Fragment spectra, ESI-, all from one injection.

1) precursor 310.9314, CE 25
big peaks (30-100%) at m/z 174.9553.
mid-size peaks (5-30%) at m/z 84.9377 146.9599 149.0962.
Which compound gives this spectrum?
Likely inorganic or metal-containing ion. (p = 0.65). Retention time: 6.3 min.

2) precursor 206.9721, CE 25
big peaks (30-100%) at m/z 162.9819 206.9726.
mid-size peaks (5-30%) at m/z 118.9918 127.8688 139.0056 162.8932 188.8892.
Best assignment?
Likely inorganic or metal-containing ion. (p = 0.80). Retention time: 6.3 min.

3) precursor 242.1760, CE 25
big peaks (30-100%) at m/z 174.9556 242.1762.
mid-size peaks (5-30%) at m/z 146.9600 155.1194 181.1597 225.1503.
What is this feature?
Tentative composition C13H24NO3-. The call may need more than this one scan. Much of the strong signal is not assigned to this ion. Retention time: 6.3 min.

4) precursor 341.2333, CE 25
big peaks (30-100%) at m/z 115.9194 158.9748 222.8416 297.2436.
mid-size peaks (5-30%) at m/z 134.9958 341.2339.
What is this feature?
Tentative composition C19H33O5-. A better scan would help confirm this. The spectrum may be mixed. Retention time: 6.3 min.

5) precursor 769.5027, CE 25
big peaks (30-100%) at m/z 277.2172 [C18H29O2-] 281.2489 [C18H33O2-] 769.4971 [C42H74O10P- precursor].
mid-size peaks (5-30%) at m/z 91.0468 132.8563 178.9798 185.0877 199.1030 202.1694 232.1999 257.8482 279.2345 379.4160.
What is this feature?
Likely formula C42H75O10P ([M-H]-, ion C42H74O10P-). Class: Glycerophospholipids. A better scan would help confirm this. (p = 0.87). Retention time: 6.3 min.

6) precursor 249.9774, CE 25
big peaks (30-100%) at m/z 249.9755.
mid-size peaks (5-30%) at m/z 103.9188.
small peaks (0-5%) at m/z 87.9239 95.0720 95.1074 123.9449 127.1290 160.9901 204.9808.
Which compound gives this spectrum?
Likely inorganic or metal-containing ion. (p = 0.80). Retention time: 6.3 min.

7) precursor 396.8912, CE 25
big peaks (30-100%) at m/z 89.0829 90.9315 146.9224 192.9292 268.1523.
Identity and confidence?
Likely inorganic or metal-containing ion. (p = 0.65). Retention time: 6.3 min.

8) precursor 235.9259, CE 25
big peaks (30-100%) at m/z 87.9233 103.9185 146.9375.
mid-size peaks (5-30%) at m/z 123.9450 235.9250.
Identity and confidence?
Likely inorganic or metal-containing ion. (p = 0.80). Retention time: 6.3 min.

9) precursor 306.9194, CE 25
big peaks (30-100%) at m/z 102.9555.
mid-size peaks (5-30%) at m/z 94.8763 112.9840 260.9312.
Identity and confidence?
Likely inorganic or metal-containing ion. (p = 0.80). Retention time: 6.3 min.

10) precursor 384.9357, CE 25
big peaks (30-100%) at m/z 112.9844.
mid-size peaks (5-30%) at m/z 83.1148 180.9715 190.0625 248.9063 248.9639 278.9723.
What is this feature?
Likely salt cluster ion: C6O6F9Na2-. (p = 0.96). Retention time: 6.3 min.

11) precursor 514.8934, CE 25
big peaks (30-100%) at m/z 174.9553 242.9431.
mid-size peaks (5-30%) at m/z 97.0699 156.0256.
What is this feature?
Likely inorganic or metal-containing ion. (p = 0.65). Retention time: 6.3 min.

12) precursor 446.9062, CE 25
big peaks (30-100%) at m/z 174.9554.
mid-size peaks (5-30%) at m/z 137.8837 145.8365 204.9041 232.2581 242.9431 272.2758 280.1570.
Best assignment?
Likely inorganic or metal-containing ion. (p = 0.65). Retention time: 6.3 min.

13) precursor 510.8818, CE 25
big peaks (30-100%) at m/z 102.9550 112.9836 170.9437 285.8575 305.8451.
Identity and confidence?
Likely inorganic or metal-containing ion. (p = 0.65). Retention time: 6.4 min.

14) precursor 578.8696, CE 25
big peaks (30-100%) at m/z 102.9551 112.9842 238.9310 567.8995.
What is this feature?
Likely inorganic or metal-containing ion. (p = 0.65). Retention time: 6.4 min.

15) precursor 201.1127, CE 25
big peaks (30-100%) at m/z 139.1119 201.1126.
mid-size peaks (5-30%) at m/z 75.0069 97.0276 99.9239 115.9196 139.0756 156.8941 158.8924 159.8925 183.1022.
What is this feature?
Tentative composition C10H17O4-. A better scan would help confirm this. The spectrum may be mixed. Retention time: 6.4 min.

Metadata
Organism: Homo sapiens
Instrument: Thermo Q Exactive Orbitrap
Method: negative ion mode
Material: renal cancer cells
Medium: DMEM with 10% fetal bovine serum
Strain: RCC4
Extract: methanol-chloroform lipid extraction
Genotype: STBD1 knockdown (shSTBD1)
Title: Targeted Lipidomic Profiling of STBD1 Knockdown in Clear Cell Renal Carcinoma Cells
